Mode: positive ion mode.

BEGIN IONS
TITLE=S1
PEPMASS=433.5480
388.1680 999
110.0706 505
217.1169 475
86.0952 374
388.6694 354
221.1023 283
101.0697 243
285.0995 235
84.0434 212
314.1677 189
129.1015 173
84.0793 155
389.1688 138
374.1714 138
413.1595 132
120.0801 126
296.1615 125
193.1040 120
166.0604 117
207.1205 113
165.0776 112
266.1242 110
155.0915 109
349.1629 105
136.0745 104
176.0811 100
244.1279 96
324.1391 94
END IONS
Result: Low-mass fragments fit 101.0697 C4H9N2O+, 86.0952 C5H12N+, 84.0793 C5H10N+. Possible markers: 86.0952 (leucine or isoleucine immonium), 84.0793 (lysine or pipecolate immonium). Elutes at 2.3 min.

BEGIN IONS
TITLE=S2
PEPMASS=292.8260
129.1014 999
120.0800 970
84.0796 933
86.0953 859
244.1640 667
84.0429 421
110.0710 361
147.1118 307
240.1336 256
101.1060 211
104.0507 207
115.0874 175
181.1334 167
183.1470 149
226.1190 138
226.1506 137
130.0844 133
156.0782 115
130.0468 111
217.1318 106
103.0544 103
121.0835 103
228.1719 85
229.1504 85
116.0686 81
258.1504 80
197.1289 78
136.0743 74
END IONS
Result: Low-mass fragments fit 86.0953 C5H12N+, 84.0796 C5H10N+. Possible markers: 86.0953 (leucine or isoleucine immonium), 84.0796 (lysine or pipecolate immonium). Elutes at 2.3 min.

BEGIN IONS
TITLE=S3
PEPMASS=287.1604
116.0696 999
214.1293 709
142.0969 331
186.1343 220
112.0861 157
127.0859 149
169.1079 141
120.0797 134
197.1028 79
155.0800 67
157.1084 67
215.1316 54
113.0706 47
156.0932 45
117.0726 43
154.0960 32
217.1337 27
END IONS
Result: Low-mass fragments fit 116.0696 C5H10NO2+. Ranked ion formulas (unconfirmed): C13H23N2O5+ 0.32. Elutes at 2.3 min.

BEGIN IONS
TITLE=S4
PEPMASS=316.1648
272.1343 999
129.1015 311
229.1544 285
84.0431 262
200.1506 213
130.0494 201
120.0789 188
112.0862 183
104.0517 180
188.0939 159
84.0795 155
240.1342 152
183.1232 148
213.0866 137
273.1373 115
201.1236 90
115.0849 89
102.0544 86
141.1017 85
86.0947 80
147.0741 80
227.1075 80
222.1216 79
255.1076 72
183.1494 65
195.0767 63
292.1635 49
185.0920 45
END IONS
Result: Tentative composition C17H22N3O3+. This ion alone may not settle the call. Elutes at 2.3 min.

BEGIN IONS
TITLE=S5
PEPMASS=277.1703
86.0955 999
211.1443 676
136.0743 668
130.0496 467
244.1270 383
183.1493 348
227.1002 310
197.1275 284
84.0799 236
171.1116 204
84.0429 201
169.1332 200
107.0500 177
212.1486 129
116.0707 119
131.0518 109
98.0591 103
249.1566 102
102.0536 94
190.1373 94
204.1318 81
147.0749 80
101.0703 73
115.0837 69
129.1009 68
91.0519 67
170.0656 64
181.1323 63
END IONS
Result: Low-mass fragments fit 116.0707 C5H10NO2+, 102.0536 C4H8NO2+, 101.0703 C4H9N2O+, 86.0955 C5H12N+, 84.0799 C5H10N+. Possible markers: 86.0955 (leucine or isoleucine immonium), 84.0799 (lysine or pipecolate immonium). Elutes at 2.4 min.

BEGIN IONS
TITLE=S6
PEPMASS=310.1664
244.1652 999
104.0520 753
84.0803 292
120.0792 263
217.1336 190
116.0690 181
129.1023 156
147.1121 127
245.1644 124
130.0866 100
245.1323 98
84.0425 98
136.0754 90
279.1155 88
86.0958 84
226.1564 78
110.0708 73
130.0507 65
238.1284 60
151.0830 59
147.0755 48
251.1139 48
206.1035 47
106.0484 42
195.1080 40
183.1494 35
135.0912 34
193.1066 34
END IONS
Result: Tentative composition C16H24NO5+. Possibly formed in the source. Elutes at 2.4 min.

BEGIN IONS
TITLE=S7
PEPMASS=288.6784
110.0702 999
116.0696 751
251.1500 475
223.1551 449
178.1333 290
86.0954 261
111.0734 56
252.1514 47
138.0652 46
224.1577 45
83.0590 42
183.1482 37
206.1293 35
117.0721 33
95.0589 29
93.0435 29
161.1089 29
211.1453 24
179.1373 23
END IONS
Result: Low-mass fragments fit 86.0954 C5H12N+. Possible markers: 86.0954 (leucine or isoleucine immonium). Elutes at 2.4 min.

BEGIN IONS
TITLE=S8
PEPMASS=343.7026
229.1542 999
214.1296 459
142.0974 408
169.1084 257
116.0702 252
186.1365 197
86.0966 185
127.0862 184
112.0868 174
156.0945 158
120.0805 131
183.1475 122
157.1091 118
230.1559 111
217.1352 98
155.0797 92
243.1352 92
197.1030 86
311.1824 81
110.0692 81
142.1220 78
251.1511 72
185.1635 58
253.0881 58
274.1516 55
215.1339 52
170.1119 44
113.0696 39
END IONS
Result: Low-mass fragments fit 116.0702 C5H10NO2+, 86.0966 C5H12N+. Possible markers: 86.0966 (leucine or isoleucine immonium). Elutes at 2.6 min.

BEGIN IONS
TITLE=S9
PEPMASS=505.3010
229.1542 999 C11H21N2O3+
136.0748 215 C8H10NO+
230.1568 120
249.1595 115 C14H21N2O2+
86.0955 69 C5H12N+
230.1138 55 C9H16N3O4+
277.1546 36
137.0779 22
END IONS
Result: Tentatively CCC(C)C(NC(=O)C1CCCN1C(=O)C(NC(=O)C(N)Cc1ccc(O)cc1)C(C)CC)C(=O)O or a related isomer (C26H40N4O6, [M+H]+). Elutes at 2.6 min.
Ranked candidates for C26H40N4O6 [M+H]+: CCC(C)C(NC(=O)C1CCCN1C(=O)C(NC(=O)C(N)Cc1ccc(O)cc1)C(C)CC)C(=O)O, p=38%; CCC(C)C(NC(=O)C1CCCN1C(=O)C(CC(C)C)NC(=O)C(N)Cc1ccc(O)cc1)C(=O)O (in silico), p=3%; CCC(C)C(NC(=O)C(N)Cc1ccc(O)cc1)C(=O)N1CCCC1C(=O)NC(CC(C)C)C(=O)O (in silico), p=3%; something else, p=56%

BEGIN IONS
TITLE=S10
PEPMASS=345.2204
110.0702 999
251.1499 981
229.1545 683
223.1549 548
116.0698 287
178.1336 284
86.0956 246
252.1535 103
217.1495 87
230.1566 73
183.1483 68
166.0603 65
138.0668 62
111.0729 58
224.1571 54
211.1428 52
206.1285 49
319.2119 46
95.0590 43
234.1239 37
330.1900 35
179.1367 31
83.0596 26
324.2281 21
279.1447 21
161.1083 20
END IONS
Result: Reads as magnesium adduct ion (MgC13H34N2O5Na+). Elutes at 2.6 min.

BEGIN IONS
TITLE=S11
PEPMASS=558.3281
360.1914 999 C19H26N3O4+
263.1389 238 C14H19N2O3+
361.1948 198
171.1495 36
264.1416 33
199.1424 28
229.1538 21
362.1967 21
END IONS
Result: Likely CC(C)C(N)C(=O)NC(C(=O)N1CCCC1C(=O)N1CCCC1C(=O)NC(Cc1ccccc1)C(=O)O)C(C)C or a close isomer (C29H43N5O6, [M+H]+). Elutes at 2.6 min.
Ranked candidates for C29H43N5O6 [M+H]+: CC(C)C(N)C(=O)NC(C(=O)N1CCCC1C(=O)N1CCCC1C(=O)NC(Cc1ccccc1)C(=O)O)C(C)C, p=78%; something else, p=22%

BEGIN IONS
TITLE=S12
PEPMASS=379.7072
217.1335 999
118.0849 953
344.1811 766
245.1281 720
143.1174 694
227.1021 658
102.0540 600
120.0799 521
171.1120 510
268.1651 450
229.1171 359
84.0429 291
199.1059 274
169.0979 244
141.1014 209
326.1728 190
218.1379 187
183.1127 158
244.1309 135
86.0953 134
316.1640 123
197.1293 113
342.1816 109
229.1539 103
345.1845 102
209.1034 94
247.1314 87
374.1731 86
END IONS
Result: Low-mass fragments fit 118.0849 C5H12NO2+, 102.0540 C4H8NO2+, 86.0953 C5H12N+. Elutes at 2.7 min.

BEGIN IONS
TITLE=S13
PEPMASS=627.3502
627.3495 999 precursor
383.2282 599
229.1543 460 C11H21N2O3+
155.0809 240 C7H11N2O2+
286.1766 147
217.1333 135 C13H17N2O+
384.2324 126
127.0860 125 C6H11N2O+
245.1278 70 C14H17N2O2+
120.0793 44 C8H10N+
530.3000 41 C27H40N5O6+ (loss of C5H7NO)
183.1499 40 C10H19N2O+
230.1556 38
116.0701 33 C5H10NO2+
399.2031 32 C21H27N4O4+
218.1373 32
270.1435 24 C12H20N3O4+
252.1355 21
385.2350 21
156.0852 18
230.1148 18
269.1512 16
246.1318 16
337.2235 15
268.1663 14
400.2052 13
342.1794 12
END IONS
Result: Likely Isoleucine, L-prolyl-phenylalanyl-prolylglycyl-prolyl-, CCC(C)C(NC(=O)C1CCCN1C(=O)CNC(=O)C1CCCN1C(=O)C(Cc1ccccc1)NC(=O)C1CCCN1)C(=O)O or a close isomer (C32H46N6O7, [M+H]+). Elutes at 2.7 min.
Ranked candidates for C32H46N6O7 [M+H]+: Isoleucine, L-prolyl-phenylalanyl-prolylglycyl-prolyl-, CCC(C)C(NC(=O)C1CCCN1C(=O)CNC(=O)C1CCCN1C(=O)C(Cc1ccccc1)NC(=O)C1CCCN1)C(=O)O, p=71%; CC(C)CC(NC(=O)C1CCCN1C(=O)CNC(=O)C1CCCN1C(=O)C(Cc1ccccc1)NC(=O)C1CCCN1)C(=O)O (in silico), p=3%; something else, p=26%

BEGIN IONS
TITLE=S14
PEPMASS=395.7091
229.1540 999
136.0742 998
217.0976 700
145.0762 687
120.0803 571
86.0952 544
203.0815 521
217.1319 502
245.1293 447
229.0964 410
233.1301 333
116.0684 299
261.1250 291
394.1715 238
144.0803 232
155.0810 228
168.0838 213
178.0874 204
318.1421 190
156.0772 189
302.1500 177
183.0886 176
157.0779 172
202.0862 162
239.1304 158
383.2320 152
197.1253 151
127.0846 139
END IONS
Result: Low-mass fragments fit 86.0952 C5H12N+. Possible markers: 86.0952 (leucine or isoleucine immonium). Elutes at 2.7 min.

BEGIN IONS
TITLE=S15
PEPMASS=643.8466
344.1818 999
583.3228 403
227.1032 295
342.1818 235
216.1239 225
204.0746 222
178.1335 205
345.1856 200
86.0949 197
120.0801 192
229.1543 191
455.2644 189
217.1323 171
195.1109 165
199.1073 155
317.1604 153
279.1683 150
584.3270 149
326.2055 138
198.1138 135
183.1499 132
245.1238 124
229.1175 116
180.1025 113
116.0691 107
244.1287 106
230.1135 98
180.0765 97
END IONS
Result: Low-mass fragments fit 116.0691 C5H10NO2+, 86.0949 C5H12N+. Possible markers: 86.0949 (leucine or isoleucine immonium). Elutes at 2.8 min.

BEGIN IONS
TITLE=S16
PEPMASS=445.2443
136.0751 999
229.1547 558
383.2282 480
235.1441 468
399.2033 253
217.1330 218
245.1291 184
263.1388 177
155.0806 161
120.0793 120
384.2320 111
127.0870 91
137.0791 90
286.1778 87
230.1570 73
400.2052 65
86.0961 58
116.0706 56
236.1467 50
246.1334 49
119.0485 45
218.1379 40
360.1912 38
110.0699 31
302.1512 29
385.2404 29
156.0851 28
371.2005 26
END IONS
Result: Neutral losses: C2H6O to 399.2033. Low-mass fragments fit 116.0706 C5H10NO2+, 86.0961 C5H12N+. Elutes at 2.8 min.

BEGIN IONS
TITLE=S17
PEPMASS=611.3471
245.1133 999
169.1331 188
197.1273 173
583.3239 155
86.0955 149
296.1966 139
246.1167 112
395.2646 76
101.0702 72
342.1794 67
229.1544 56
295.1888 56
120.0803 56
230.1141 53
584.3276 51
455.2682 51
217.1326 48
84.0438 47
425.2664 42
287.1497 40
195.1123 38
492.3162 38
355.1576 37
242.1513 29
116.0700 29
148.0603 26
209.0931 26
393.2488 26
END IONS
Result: Low-mass fragments fit 101.0702 C4H9N2O+, 86.0955 C5H12N+. Elutes at 2.8 min.

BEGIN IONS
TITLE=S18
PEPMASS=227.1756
227.1751 999 precursor
86.0955 538 C5H12N+
199.1797 286 C11H23N2O+ (loss of CO)
182.1540 284 C11H20NO+ (loss of CH3NO)
114.0886 244
154.1567 168
181.0960 79
126.0926 45 C7H12NO+
183.1553 38
149.0915 36
183.0900 35
104.0459 34
105.0692 32 C8H9+
167.0584 32
171.1177 26
170.0993 24
85.9430 22
200.1881 22
81.0593 21
169.1044 21
172.1142 21
153.0978 19
180.0992 19
98.0954 16
108.0724 13
END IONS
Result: Ion C12H23N2O2+, likely [M+H]+ of C12H22N2O2; structure open. A better scan would help confirm this. Elutes at 2.8 min.
Ranked candidates for C12H22N2O2 [M+H]+: Cyclo(L-leucyl-leucyl), CC(C)CC1NC(=O)C(CC(C)C)NC1=O, p=40%; Cyclo-(Leu-Ile), CCC(C)C1N=C(O)C(CC(C)C)N=C1O, p=9%; cyclo(L-isoleucyl-isoleucyl), CCC(C)C1NC(=O)C(C(C)CC)NC1=O, p=5%; something else, p=46%

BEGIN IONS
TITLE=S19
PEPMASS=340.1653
212.1192 999
116.0695 679 C5H10NO2+
340.1675 530 precursor
234.1243 332 C12H16N3O2+
86.0961 230 C5H12N+
325.2009 211
213.1205 197
185.1056 170 C12H13N2+
195.0910 169 C13H11N2+
107.0479 98 C7H7O+
223.0856 80 C14H11N2O+
168.0491 76
117.0713 75
235.1284 75
196.0925 73
280.1785 70
169.0778 66
326.2043 65
194.1191 64 C11H16NO2+
183.0916 59 C12H11N2+
190.0964 57 C10H12N3O+
323.1573 56
210.1215 54 C10H16N3O2+
84.0799 47 C5H10N+
186.1111 45
167.0718 40
136.0843 39
225.1011 37
END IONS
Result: Ion C19H22N3O3+, likely [M+H]+ of C19H21N3O3; structure open. A better scan would help confirm this. Elutes at 2.9 min.

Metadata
Species named by the depositors: Escherichia coli
Mass spectrometer: maXis 4G
Preparation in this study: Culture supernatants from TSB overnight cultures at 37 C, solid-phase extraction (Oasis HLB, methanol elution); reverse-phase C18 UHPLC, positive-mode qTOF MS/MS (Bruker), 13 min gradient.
Extract: solid-phase extraction, methanol eluate
Medium: tryptic soy broth
Material: culture supernatant
Dataset: AMG Bloom Attack
Tags: bacteria, cultures, bloom
